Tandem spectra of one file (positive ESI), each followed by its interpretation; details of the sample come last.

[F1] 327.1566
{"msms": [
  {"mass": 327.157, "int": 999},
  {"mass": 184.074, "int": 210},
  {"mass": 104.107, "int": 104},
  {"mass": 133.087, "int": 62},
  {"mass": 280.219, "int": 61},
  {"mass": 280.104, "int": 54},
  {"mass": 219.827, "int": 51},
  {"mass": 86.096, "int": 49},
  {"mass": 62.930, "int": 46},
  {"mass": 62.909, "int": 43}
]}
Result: Fragments with one fitting formula: 104.107 C5H14NO+, 86.096 C5H12N+. Commonly read as 104.107 (choline), though other structures fit. It comes off at 270 s.

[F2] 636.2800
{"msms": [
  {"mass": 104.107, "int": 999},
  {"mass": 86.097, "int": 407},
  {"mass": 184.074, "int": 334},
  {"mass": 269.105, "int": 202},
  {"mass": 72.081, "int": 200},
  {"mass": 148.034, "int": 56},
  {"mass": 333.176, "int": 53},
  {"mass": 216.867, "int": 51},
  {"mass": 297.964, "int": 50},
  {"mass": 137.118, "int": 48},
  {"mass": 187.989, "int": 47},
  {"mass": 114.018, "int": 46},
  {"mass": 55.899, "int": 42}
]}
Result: Fragments with one fitting formula: 104.107 C5H14NO+, 86.097 C5H12N+, 72.081 C4H10N+. Commonly read as 104.107 (choline), though other structures fit. It comes off at 271 s.

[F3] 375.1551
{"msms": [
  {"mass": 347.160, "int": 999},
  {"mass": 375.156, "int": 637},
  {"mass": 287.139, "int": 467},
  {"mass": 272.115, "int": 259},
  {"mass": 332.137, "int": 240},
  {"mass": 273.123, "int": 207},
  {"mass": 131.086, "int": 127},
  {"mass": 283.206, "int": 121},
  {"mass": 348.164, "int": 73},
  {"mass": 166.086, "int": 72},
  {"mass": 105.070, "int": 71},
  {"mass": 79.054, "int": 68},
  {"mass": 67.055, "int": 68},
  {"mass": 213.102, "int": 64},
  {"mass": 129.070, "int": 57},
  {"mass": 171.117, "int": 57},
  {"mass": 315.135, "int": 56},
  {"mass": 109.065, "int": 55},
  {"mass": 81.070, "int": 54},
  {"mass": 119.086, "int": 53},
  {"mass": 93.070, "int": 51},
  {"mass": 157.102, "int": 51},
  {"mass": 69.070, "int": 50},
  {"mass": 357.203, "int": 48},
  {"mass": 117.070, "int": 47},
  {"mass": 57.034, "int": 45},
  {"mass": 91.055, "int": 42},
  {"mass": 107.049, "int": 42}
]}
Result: C19H23N2O6+; most likely C19H22N2O6 as [M+H]+. No structure assigned. This scan alone may not settle the call. It comes off at 276 s.
Assigned peaks: m/z 57.034 C3H5O+; m/z 67.055 C5H7+; m/z 69.070 C5H9+; m/z 79.054 C6H7+; m/z 81.070 C6H9+; m/z 91.055 C7H7+; m/z 93.070 C7H9+; m/z 105.070 C8H9+; m/z 107.049 C7H7O+; m/z 109.065 C7H9O+; m/z 117.070 C9H9+; m/z 119.086 C9H11+; m/z 129.070 C10H9+; m/z 131.086 C10H11+; m/z 157.102 C12H13+; m/z 166.086 C9H12NO2+; m/z 171.117 C13H15+; m/z 213.102 C13H13N2O+; m/z 272.115 C15H16N2O3+•; m/z 273.123 C15H17N2O3+; m/z 287.139 C16H19N2O3+ (C3H4O3 lost); m/z 315.135 C17H19N2O4+ (C2H4O2 lost); m/z 332.137 C17H20N2O5+•; m/z 347.160 C18H23N2O5+ (CO lost); m/z 375.156 precursor
Possible structures for C19H22N2O6 [M+H]+ (probability): Cc1c(C=O)[nH]c(Cc2[nH]c(C=O)c(C)c2CCC(=O)O)c1CCC(=O)O 0.22; COC(=O)CCc1c(C=O)[nH]c(C=C2NC(=O)C(CCC(=O)O)=C2C)c1C (in silico) 0.03; none of these 0.75

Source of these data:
Sample origin: Mus musculus
Acquired on: Q Exactive
Study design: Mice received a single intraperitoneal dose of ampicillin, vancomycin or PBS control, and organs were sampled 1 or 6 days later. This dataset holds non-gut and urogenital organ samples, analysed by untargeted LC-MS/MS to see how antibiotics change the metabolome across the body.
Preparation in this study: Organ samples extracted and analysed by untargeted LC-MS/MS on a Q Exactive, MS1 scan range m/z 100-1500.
Sex: female
Material: heart
Dataset: ABX 3D Mouse Plates 22-28
